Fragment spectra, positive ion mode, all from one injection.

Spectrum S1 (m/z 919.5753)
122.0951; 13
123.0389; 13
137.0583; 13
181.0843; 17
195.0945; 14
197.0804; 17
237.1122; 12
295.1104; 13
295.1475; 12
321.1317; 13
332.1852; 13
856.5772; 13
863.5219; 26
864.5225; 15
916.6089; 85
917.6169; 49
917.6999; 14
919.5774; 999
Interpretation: By mass alone: 122.0951 C8H12N+. Formula: undetermined. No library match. RT 7.6 min.

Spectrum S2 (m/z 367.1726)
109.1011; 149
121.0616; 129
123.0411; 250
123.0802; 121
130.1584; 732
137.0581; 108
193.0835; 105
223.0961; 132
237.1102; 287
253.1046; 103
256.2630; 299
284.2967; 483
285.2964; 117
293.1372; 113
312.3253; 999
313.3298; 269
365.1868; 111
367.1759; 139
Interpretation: Ion formula probably C17H28NaO7+. This scan alone may not settle the call. Some main peaks are unassigned, so the spectrum may be mixed. RT 7.6 min.

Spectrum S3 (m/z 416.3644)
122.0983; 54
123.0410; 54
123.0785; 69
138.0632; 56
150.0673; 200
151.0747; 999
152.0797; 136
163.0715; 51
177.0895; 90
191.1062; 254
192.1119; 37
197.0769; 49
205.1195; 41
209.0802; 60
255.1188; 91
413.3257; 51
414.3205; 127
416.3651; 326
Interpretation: Candidate ion formulas, none certain: C24H51NO2P+ 0.08. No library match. RT 7.7 min.

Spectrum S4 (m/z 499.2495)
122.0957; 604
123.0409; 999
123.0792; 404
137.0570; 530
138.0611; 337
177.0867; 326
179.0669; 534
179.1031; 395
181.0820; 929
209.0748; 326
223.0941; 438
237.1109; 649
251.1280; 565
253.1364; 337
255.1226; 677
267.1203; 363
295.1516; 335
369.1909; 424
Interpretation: By mass alone: 122.0957 C8H12N+. Formula: undetermined. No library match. RT 7.7 min.

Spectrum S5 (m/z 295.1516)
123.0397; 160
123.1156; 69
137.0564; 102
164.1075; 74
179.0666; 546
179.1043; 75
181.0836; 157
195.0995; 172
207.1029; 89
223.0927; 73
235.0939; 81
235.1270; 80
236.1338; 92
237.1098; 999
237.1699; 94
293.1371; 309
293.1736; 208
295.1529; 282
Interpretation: Ion C14H24NaO5+, likely [M+Na]+ of C14H24O5; structure open. This scan alone may not settle the call. (p = 0.71). RT 7.8 min.
Peak formulas, by exact mass: 295.1529 precursor | 237.1098 C11H18NaO4+ loss of C3H6O | 235.0939 C11H16NaO4+ loss of C3H8O | 223.0927 C10H16NaO4+ loss of C4H8O | 181.0836 C8H14NaO3+ loss of C6H10O2 | 179.1043 C9H16NaO2+ loss of C5H8O3 | 179.0666 C8H12NaO3+ loss of C6H12O2 | 137.0564 C6H10NaO2+ loss of C8H14O3 | 123.1156 C9H15+ loss of C5H9NaO5

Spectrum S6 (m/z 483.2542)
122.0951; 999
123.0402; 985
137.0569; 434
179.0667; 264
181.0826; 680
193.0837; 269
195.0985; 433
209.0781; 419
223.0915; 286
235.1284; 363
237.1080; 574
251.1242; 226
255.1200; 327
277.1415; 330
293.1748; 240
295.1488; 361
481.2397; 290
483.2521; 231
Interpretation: Ion formula probably C23H40NaO9+. This scan alone may not settle the call. (p = 0.61). RT 8.1 min.
Peak formulas, by exact mass: 483.2521 precursor | 295.1488 C14H24NaO5+ loss of C9H16O4 | 293.1748 C17H25O4+ loss of C6H15NaO5 | 255.1200 C11H20NaO5+ | 251.1242 C12H20NaO4+ | 237.1080 C11H18NaO4+ | 235.1284 C12H20NaO3+ | 195.0985 C9H16NaO3+ | 193.0837 C9H14NaO3+ | 181.0826 C8H14NaO3+ | 179.0667 C8H12NaO3+ | 137.0569 C6H10NaO2+

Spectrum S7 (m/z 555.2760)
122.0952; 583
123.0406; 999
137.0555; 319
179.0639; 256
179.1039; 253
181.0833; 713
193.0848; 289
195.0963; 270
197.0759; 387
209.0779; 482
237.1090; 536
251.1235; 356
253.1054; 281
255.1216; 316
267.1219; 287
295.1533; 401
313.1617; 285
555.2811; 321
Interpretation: Ion C26H44NaO11+, likely [M+Na]+ of C26H44O11; structure open. This scan alone may not settle the call. (p = 0.76). RT 8.2 min.
Peak formulas, by exact mass: 555.2811 precursor | 295.1533 C16H23O5+ | 267.1219 C14H19O5+ | 255.1216 C13H19O5+ | 253.1054 C13H17O5+ | 251.1235 C12H20NaO4+ | 237.1090 C11H18NaO4+ | 193.0848 C11H13O3+ | 181.0833 C8H14NaO3+ | 179.1039 C9H16NaO2+

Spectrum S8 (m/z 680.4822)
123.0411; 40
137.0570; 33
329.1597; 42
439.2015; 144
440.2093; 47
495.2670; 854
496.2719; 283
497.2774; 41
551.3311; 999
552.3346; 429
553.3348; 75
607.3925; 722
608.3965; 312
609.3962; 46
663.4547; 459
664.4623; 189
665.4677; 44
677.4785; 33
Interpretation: Ion formula probably C42H67NO4P+. This scan alone may not settle the call. RT 8.6 min.

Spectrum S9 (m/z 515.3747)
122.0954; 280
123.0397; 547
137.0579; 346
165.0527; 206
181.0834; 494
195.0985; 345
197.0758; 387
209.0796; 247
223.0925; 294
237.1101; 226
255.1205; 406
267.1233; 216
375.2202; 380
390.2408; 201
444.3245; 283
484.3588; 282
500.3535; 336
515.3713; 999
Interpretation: By mass alone: 122.0954 C8H12N+. Formula: undetermined. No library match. RT 8.7 min.

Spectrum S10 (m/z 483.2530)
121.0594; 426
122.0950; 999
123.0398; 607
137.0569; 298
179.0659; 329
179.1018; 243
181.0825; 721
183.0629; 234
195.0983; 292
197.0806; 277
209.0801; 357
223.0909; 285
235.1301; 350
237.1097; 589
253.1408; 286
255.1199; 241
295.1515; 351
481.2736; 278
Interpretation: Ion formula probably C23H40NaO9+. This scan alone may not settle the call. (p = 0.67). RT 8.7 min.
Peak formulas, by exact mass: 255.1199 C11H20NaO5+ | 253.1408 C12H22NaO4+ | 237.1097 C11H18NaO4+ | 235.1301 C12H20NaO3+ | 197.0806 C10H13O4+ | 195.0983 C9H16NaO3+ | 183.0629 C7H12NaO4+ | 181.0825 C8H14NaO3+ | 137.0569 C6H10NaO2+

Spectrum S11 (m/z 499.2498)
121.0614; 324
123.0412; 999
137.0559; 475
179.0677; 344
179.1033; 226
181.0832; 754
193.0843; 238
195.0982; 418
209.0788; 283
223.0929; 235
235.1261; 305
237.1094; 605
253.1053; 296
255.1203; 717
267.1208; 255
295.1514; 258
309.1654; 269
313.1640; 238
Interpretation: Formula: undetermined. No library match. RT 8.9 min.

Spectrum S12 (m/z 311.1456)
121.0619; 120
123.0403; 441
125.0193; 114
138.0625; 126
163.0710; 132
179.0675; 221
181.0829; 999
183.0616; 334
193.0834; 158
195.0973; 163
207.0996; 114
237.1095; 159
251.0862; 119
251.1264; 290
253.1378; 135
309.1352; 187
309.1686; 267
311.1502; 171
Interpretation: Ion formula probably C14H24NaO6+. The call may need more than this one scan. (p = 0.64). RT 9.0 min.
Peak formulas, by exact mass: 251.1264 C14H19O4+ loss of H5NaO2 | 237.1095 C11H18NaO4+ loss of C3H6O2 | 207.0996 C12H15O3+ loss of C2H9NaO3 | 195.0973 C9H16NaO3+ loss of C5H8O3 | 193.0834 C9H14NaO3+ loss of C5H10O3 | 183.0616 C7H12NaO4+ loss of C7H12O2 | 181.0829 C8H14NaO3+ loss of C6H10O3 | 179.0675 C8H12NaO3+ loss of C6H12O3 | 121.0619 C6H10NaO+ loss of C8H14O5

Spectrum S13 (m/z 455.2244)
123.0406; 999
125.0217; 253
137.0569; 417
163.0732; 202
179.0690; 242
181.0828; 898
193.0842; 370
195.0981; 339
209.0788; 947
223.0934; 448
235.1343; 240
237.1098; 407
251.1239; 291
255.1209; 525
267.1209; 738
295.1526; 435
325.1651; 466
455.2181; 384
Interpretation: Ion C21H36NaO9+, likely [M+Na]+ of C21H36O9; structure open. (p = 0.82). RT 9.0 min.
Peak formulas, by exact mass: 455.2181 precursor | 295.1526 C16H23O5+ loss of C5H13NaO4 | 267.1209 C14H19O5+ loss of C7H17NaO4 | 255.1209 C13H19O5+ | 251.1239 C12H20NaO4+ | 237.1098 C11H18NaO4+ | 223.0934 C10H16NaO4+ | 195.0981 C9H16NaO3+ | 193.0842 C11H13O3+ | 181.0828 C8H14NaO3+ | 179.0690 C10H11O3+ | 163.0732 C8H12NaO2+ | 137.0569 C6H10NaO2+

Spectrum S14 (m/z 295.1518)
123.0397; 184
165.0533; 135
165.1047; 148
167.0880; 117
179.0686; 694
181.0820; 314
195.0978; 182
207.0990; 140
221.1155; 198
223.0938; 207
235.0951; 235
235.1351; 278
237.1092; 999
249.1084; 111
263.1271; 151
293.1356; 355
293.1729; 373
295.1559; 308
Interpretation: Ion formula probably C14H24NaO5+. This scan alone may not settle the call. RT 9.1 min.

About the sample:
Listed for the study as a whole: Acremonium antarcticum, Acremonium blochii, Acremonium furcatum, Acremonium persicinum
Acquired on: impact HD
Study design: Fungal isolates from a culture collection were grown on a Cheerios-based medium and profiled by LC-MS/MS for molecular networking. The runs include many fungal isolates, medium-only Cheerios controls, blanks and pooled QC.
Preparation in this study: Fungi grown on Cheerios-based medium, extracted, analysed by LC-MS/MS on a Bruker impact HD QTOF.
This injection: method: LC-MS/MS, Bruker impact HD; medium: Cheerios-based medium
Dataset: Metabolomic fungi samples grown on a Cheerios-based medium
Tags: Metabolomic, fungi, Microbes, Cheerios
Repository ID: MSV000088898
